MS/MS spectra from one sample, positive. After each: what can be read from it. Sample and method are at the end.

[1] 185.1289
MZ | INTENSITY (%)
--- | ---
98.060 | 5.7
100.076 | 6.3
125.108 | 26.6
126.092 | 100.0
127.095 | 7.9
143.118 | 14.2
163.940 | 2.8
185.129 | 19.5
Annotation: Likely formula C9H16N2O2 ([M+H]+, ion C9H17N2O2+). (p = 0.87). It comes off at 39 s.
Possible structures for C9H16N2O2 [M+H]+ (probability): N-[3-(2-oxopyrrolidin-1-yl)propyl]acetamide, CC(=O)NCCCN1CCCC1=O 0.44; something else 0.56
Peak assignments: 185.129 C9H17N2O2+ (precursor); 143.118 C7H15N2O+ (C2H2O lost); 126.092 C7H12NO+ (C2H5NO lost); 125.108 C7H13N2+ (C2H4O2 lost); 100.076 C5H10NO+ (C4H7NO lost); 98.060 C5H8NO+ (C4H9NO lost)

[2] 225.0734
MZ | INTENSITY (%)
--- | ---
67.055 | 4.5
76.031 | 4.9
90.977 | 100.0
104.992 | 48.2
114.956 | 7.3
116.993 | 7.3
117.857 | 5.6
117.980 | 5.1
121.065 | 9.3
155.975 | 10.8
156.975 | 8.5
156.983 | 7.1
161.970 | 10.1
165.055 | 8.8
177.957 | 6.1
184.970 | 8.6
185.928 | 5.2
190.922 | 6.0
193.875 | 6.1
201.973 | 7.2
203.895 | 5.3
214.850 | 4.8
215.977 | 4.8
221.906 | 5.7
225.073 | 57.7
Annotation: The ion is C9H14NaO5+. Another ion of the same compound would help confirm this. Much of the strong signal is not assigned to this ion. It comes off at 38 s.

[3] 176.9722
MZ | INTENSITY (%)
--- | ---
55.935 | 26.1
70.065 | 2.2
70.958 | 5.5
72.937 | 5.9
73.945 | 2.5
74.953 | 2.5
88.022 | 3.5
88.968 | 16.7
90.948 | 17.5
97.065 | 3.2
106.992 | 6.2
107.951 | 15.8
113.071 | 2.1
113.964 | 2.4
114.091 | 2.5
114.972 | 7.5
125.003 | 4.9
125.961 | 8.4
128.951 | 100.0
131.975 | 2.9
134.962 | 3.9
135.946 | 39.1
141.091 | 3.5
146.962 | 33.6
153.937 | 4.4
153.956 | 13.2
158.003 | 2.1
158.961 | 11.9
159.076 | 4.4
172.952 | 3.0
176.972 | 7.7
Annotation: Reads as inorganic or metal-containing ion. (p = 0.80). It comes off at 41 s.

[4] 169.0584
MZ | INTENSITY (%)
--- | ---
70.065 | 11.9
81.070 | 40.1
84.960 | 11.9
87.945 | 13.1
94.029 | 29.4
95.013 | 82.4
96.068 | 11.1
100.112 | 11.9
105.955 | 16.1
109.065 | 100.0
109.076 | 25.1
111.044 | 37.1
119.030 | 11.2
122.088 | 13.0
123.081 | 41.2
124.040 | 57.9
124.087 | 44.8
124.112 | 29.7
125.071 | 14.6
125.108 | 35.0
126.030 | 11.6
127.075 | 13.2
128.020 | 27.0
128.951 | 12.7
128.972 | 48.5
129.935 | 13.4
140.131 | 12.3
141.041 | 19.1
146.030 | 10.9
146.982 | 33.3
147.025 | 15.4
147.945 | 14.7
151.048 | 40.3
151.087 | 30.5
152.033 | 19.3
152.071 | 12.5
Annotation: The ion is C5H10N2NaO3+. Another ion of the same compound would help confirm this. Much of the strong signal is not assigned to this ion. It comes off at 38 s.

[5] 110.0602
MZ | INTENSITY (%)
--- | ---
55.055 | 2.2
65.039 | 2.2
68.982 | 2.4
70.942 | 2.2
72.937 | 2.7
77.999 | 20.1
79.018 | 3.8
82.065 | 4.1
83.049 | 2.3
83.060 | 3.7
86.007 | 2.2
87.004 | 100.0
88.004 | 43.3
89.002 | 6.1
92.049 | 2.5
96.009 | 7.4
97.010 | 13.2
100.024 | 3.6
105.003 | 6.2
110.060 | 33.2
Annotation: The ion is C6H8NO+. This scan alone may not settle the call. Much of the strong signal is not assigned to this ion. It comes off at 42 s.

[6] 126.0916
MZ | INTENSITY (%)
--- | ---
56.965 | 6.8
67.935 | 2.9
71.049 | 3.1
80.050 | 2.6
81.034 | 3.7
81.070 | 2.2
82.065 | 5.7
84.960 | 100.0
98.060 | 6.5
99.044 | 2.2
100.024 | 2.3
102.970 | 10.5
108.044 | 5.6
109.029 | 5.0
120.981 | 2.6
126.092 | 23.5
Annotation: The ion is C7H12NO+. Possibly formed in the source. Much of the strong signal is not assigned to this ion. It comes off at 39 s.

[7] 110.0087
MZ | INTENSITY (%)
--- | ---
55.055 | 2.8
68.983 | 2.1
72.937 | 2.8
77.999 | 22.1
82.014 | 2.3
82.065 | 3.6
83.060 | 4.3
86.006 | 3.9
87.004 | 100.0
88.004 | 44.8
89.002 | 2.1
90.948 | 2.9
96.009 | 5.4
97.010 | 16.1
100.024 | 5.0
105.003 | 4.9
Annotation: Probably not a sample metabolite as such: magnesium adduct ion, MgC3H4NO2+. This scan alone may not settle the call. (p = 0.92). It comes off at 36 s.

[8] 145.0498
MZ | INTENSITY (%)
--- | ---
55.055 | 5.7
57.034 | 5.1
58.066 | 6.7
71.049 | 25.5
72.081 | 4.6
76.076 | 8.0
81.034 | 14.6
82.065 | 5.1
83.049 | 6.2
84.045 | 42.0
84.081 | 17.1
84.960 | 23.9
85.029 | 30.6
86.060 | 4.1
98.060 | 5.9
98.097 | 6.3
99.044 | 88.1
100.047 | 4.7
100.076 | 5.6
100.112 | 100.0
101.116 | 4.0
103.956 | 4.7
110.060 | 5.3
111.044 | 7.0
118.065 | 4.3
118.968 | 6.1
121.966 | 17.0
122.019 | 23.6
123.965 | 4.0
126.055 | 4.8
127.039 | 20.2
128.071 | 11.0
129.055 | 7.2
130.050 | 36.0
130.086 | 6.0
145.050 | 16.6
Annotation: Losses from the precursor: H2O to 127.039, CH2O2 to 99.044, C2H4O2 to 85.029, C2H2O3 to 71.049. Small ions: 129.055 C6H9O3+, 127.039 C6H7O3+, 111.044 C6H7O2+, 110.060 C6H8NO+, 99.044 C5H7O2+, 85.029 C4H5O2+, 84.045 C4H6NO+, 83.049 C5H7O+, 82.065 C5H8N+, 81.034 C5H5O+, 71.049 C4H7O+, 57.034 C3H5O+, 55.055 C4H7+. Possible markers: 84.045 (glutamate or glutamine fragment). No confident formula. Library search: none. It comes off at 41 s.

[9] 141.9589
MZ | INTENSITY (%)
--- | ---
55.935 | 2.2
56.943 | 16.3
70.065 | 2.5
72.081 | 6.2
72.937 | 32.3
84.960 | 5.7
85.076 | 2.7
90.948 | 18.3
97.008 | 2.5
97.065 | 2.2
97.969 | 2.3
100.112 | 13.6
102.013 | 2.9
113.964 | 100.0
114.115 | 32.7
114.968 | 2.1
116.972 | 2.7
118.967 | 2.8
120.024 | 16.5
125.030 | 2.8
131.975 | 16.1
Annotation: Reads as inorganic or metal-containing ion. (p = 0.80). It comes off at 36 s.

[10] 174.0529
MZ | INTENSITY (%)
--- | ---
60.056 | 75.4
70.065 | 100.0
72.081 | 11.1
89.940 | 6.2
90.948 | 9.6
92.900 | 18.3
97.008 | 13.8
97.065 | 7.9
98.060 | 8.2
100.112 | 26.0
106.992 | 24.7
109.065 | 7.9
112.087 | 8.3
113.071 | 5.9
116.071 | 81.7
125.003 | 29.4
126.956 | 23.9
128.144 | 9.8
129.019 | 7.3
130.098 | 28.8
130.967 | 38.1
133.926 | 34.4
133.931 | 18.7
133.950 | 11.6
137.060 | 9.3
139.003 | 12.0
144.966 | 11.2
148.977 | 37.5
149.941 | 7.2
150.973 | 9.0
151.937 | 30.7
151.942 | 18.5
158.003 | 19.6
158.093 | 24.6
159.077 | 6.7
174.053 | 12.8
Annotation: Best ion formula, uncertain: C8H9NNaO2+. Another ion of the same compound would help confirm this. Much of the strong signal is not assigned to this ion. It comes off at 42 s.

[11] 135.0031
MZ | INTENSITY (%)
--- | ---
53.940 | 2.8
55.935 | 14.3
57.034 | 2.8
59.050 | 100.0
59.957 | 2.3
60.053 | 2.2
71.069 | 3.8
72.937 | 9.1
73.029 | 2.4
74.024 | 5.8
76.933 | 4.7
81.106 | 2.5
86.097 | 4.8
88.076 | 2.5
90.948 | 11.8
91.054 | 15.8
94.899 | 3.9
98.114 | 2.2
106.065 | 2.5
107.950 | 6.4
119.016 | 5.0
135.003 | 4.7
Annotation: No confident formula. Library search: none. It comes off at 37 s.

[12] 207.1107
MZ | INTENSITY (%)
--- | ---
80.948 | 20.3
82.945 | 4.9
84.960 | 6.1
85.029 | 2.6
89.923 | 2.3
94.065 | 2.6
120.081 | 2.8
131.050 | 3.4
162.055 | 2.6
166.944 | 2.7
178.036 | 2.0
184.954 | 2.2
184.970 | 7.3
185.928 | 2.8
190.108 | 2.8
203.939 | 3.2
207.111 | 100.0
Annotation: Reads as inorganic or metal-containing ion. This scan alone may not settle the call. (p = 0.78). It comes off at 39 s.

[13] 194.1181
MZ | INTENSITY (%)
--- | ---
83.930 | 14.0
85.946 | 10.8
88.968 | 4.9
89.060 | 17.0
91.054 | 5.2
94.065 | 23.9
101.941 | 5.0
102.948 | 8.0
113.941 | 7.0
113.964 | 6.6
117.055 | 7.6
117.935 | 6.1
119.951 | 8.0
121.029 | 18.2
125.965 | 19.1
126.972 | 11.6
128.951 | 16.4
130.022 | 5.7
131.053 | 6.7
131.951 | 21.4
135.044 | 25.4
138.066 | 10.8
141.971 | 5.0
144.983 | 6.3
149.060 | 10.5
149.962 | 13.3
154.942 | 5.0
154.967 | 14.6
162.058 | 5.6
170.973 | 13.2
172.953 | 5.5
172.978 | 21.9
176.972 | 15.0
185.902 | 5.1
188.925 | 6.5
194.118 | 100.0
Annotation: Best ion formula, uncertain: C11H16NO2+. It comes off at 38 s.

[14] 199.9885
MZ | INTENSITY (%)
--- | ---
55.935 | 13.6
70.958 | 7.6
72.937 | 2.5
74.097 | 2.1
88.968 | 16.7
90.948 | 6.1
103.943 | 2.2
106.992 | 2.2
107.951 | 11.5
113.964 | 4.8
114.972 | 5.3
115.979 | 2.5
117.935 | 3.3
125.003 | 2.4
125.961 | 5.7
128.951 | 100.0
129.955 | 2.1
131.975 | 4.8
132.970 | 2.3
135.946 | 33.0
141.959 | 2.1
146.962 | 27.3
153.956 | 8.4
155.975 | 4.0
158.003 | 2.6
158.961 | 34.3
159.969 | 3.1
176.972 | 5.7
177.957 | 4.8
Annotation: Reads as inorganic or metal-containing ion. (p = 0.80). It comes off at 39 s.

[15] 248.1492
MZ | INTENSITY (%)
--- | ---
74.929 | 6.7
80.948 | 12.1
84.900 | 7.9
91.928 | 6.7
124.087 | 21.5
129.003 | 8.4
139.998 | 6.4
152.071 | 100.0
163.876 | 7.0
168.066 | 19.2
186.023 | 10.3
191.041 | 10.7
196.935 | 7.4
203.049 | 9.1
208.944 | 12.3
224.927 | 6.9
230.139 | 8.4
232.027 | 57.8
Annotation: Best ion formula, uncertain: C11H22NO5+. It comes off at 38 s.

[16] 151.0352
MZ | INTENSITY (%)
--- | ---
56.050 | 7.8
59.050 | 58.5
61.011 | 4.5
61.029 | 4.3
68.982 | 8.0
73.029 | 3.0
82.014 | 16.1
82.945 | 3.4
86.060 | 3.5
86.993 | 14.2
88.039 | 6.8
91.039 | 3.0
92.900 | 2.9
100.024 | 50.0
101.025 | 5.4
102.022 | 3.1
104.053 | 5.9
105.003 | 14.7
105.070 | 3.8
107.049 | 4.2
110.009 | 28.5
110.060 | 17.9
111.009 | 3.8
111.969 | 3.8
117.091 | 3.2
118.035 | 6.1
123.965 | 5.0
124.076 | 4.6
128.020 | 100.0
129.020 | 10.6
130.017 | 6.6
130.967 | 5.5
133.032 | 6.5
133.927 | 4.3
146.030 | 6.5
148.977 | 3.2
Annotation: Probably not a sample metabolite as such: magnesium adduct ion, MgC5H7N2O2+. This scan alone may not settle the call. (p = 0.77). It comes off at 37 s.

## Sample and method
Source: Homo sapiens
Instrument: Q Exactive
Study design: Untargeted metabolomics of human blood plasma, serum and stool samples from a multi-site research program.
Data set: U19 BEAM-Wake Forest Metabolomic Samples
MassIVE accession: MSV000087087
